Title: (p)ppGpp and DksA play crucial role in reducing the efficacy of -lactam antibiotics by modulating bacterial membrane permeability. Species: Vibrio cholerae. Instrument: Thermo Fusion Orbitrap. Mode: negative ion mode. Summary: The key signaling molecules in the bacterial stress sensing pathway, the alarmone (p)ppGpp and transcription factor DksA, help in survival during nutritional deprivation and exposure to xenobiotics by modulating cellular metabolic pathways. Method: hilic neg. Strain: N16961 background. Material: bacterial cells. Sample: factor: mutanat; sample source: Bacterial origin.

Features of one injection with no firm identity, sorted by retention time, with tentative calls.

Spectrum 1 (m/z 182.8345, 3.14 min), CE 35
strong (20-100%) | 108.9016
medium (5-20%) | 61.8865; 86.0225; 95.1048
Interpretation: Reads as inorganic or metal-containing ion.

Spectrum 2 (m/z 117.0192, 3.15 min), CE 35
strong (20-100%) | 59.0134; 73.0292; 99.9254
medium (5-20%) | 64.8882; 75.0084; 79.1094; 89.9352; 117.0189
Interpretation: Composition C4H5O4-; not identified further. This scan alone may not settle the call. The spectrum may be mixed.

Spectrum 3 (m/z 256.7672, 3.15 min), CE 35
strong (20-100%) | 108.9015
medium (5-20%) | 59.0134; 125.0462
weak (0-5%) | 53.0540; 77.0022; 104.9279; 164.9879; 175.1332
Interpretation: Reads as inorganic or metal-containing ion. This scan alone may not settle the call. The spectrum may be mixed.

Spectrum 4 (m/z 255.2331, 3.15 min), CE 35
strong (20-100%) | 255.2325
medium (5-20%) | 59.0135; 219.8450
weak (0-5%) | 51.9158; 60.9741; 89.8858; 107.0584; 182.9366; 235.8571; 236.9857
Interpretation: Ion formula probably C16H31O2-.

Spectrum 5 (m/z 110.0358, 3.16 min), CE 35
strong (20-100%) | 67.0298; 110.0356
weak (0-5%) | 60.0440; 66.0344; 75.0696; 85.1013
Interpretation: C4H4N3O-; most likely C4H5N3O as [M-H]-. No structure assigned.
Assigned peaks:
110.0356 = C4H4N3O- (precursor)
67.0298 = C3H3N2- loss of HNCO

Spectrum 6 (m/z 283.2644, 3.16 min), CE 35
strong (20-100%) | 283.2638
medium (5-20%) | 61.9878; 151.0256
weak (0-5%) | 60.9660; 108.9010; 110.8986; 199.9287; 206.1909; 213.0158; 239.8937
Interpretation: Ion formula probably C18H35O2-.

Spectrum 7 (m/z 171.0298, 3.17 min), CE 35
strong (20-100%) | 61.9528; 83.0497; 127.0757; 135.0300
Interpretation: Ion formula probably C7H7O5-. The spectrum may be mixed.

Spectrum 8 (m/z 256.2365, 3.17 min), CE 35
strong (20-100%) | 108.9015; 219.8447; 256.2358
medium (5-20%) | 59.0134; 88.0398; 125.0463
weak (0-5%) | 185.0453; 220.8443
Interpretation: Reads as inorganic or metal-containing ion. This scan alone may not settle the call. The spectrum may be mixed.

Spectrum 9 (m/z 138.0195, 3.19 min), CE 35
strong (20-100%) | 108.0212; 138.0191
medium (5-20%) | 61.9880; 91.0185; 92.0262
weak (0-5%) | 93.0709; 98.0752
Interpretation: Composition C6H4NO3-; not identified further.

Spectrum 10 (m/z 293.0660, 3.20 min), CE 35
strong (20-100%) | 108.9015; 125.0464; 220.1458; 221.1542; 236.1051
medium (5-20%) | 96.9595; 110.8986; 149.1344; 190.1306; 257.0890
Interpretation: [M+Cl]- of C9H14N4O5, probably Acadesine, NC(=O)c1ncn(C2OC(CO)C(O)C2O)c1N. Much of the strong signal is not assigned to this ion.

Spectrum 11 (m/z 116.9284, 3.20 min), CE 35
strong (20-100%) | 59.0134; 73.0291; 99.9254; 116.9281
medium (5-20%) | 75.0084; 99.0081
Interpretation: Formula: undetermined. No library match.

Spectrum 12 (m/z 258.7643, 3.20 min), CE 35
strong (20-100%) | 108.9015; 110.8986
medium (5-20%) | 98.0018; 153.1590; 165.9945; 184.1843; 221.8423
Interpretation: Reads as inorganic or metal-containing ion.

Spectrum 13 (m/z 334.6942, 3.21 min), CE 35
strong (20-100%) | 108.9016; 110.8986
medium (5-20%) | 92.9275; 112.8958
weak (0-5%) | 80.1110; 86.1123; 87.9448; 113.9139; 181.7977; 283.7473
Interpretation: Reads as inorganic or metal-containing ion.

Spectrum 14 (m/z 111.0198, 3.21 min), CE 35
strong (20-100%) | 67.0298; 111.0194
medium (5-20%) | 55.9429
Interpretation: C4H3N2O2-; most likely C4H4N2O2 as [M-H]-. No structure assigned. This scan alone may not settle the call. The spectrum may be mixed.
Assigned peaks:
111.0194 = C4H3N2O2- (precursor)
67.0298 = C3H3N2- loss of CO2
Structure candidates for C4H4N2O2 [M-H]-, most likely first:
3H-imidazole-4-carboxylic acid, O=C(O)c1c[nH]cn1 (0.20)
1H-pyrazole-5-carboxylic acid, O=C(O)c1cc[nH]n1 (0.03)
Uracil, O=c1cc[nH]c(=O)[nH]1 (0.03)
something else (0.74)

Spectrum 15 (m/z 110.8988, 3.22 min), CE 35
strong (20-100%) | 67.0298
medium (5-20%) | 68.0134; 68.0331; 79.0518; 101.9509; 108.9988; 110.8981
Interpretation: Formula: undetermined. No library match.

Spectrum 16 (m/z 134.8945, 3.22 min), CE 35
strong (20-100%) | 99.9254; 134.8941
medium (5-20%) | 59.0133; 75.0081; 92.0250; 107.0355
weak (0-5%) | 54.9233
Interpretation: Formula: undetermined. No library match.

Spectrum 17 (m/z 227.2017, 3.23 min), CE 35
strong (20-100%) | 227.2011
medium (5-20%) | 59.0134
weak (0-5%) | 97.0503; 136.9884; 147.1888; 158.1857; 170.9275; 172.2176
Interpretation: Composition C14H27O2-; not identified further.

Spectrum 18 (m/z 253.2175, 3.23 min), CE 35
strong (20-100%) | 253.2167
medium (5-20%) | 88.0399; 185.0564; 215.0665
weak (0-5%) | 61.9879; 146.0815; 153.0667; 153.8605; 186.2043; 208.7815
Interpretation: Ion formula probably C16H29O2-.

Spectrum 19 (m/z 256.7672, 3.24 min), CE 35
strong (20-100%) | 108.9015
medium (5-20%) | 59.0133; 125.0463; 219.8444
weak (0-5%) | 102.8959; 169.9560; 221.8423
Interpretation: Reads as inorganic or metal-containing ion. The spectrum may be mixed.

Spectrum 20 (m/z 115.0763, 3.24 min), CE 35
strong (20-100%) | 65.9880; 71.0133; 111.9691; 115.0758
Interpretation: Ion formula probably C6H11O2-.

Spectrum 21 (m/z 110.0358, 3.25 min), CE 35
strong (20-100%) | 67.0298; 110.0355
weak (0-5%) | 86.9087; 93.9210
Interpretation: C4H4N3O-; most likely C4H5N3O as [M-H]-. No structure assigned. This scan alone may not settle the call.
Assigned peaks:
110.0355 = C4H4N3O- (precursor)
67.0298 = C3H3N2- loss of HNCO

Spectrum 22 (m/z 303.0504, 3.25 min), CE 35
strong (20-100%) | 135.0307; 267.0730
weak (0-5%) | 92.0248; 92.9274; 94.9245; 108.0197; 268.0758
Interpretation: [M+Cl]- of C10H12N4O5, probably Inosine, O=c1nc[nH]c2c1ncn2C1OC(CO)C(O)C1O.
Assigned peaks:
267.0730 = C10H11N4O5- loss of HCl
135.0307 = C5H3N4O- (*n1cnc2c(=O)nc[nH]c21)
Structure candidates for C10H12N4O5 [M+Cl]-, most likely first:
Inosine, O=c1nc[nH]c2c1ncn2C1OC(CO)C(O)C1O (0.78)
something else (0.22)

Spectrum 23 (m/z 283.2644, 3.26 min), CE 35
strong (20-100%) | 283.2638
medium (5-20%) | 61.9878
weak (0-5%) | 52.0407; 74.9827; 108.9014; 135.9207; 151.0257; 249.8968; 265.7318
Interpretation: Ion formula probably C18H35O2-.

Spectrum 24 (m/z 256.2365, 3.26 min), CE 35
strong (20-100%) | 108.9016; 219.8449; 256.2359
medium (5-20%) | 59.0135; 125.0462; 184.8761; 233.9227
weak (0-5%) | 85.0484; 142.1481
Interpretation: Reads as inorganic or metal-containing ion. This scan alone may not settle the call. The spectrum may be mixed.

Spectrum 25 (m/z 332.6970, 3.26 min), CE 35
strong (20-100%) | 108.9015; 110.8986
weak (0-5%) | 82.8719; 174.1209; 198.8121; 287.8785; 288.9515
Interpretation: Reads as inorganic or metal-containing ion. This scan alone may not settle the call.

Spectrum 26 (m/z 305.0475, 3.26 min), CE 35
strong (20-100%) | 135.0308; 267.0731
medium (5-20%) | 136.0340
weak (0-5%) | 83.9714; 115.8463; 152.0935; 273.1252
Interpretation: C10H12ClN4O5-; most likely C10H13ClN4O5 as [M-H]-. No structure assigned. What was isolated is the M+2 isotope of that ion.

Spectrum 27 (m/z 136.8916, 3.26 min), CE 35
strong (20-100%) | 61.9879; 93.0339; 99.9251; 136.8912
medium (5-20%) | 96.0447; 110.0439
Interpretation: Formula: undetermined. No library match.

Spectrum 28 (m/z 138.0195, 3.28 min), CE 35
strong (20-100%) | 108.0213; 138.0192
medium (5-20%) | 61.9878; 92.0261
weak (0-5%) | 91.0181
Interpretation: Composition C6H4NO3-; not identified further.

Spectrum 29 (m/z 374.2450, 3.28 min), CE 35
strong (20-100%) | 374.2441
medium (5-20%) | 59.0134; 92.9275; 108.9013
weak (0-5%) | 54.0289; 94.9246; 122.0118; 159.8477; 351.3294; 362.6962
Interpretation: Ion formula probably C21H32N3O3-. This ion alone may not settle the call.

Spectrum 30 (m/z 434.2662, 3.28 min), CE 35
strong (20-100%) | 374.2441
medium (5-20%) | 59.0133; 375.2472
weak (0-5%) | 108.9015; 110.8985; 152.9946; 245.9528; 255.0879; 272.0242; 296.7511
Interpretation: Losses from the precursor: C2H4O2 to 374.2441. Tentative formulas, best first: C23H36N3O5- (score 0.29, explains 34%). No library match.
